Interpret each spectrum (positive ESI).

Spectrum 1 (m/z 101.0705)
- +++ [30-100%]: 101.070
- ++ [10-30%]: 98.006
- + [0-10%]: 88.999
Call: Ion formula probably C4H9N2O+. This scan alone may not settle the call. Elutes at 9.6 min.

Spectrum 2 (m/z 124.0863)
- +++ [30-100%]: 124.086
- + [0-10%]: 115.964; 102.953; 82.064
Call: Ion formula probably C6H10N3+. Elutes at 9.8 min.

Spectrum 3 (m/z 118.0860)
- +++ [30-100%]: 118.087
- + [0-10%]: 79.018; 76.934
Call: Ion formula probably C5H12NO2+. This scan alone may not settle the call. Elutes at 9.8 min.

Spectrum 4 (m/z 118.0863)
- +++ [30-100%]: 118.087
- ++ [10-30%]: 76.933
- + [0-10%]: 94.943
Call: Ion formula probably C5H12NO2+. This scan alone may not settle the call. Elutes at 10.0 min.

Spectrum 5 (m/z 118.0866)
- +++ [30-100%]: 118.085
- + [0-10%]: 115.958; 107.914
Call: Ion formula probably C5H12NO2+. This scan alone may not settle the call. Elutes at 10.0 min.

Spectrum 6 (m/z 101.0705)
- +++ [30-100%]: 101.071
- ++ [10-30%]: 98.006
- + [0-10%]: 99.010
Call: Ion formula probably C4H9N2O+. This scan alone may not settle the call. Elutes at 10.1 min.

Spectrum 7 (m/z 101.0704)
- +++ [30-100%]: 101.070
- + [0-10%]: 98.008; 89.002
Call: Ion formula probably C4H9N2O+. This scan alone may not settle the call. Elutes at 10.1 min.

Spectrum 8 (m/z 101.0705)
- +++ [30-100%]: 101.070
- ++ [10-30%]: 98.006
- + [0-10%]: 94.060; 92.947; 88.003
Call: Likely formula C4H8N2O ([M+H]+, ion C4H9N2O+). Elutes at 10.2 min.

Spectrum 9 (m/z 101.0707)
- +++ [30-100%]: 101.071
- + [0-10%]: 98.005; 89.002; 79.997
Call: Ion formula probably C4H9N2O+. This scan alone may not settle the call. Elutes at 10.2 min.

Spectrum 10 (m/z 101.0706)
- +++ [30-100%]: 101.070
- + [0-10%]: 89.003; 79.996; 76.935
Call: Ion formula probably C4H9N2O+. This scan alone may not settle the call. Elutes at 10.5 min.

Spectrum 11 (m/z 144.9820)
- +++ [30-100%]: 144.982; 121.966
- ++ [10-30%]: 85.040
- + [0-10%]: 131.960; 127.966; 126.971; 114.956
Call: Ion formula probably C5H2N2NaS+. This scan alone may not settle the call. Some main peaks are unassigned, so the spectrum may be mixed. Elutes at 10.6 min.

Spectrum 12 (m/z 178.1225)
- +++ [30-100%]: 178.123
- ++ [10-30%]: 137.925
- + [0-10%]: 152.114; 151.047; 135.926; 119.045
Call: Ion formula probably C11H16NO+. Elutes at 10.7 min.

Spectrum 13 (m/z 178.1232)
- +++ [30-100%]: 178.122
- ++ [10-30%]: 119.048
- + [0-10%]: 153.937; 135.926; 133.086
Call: Ion formula probably C11H16NO+. Elutes at 10.7 min.

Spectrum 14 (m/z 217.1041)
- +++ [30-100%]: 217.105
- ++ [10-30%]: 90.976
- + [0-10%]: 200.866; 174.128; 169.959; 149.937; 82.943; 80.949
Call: Likely inorganic or metal-containing ion. This scan alone may not settle the call. Elutes at 10.9 min.

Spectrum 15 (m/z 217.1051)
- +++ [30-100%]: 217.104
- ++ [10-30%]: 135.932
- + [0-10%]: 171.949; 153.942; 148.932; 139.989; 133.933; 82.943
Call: Likely inorganic or metal-containing ion. This scan alone may not settle the call. Elutes at 11.0 min.

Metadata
Instrument: maXis
Sample metadata: run type: pooled QC
Title: CalTech murine model autism study
Repository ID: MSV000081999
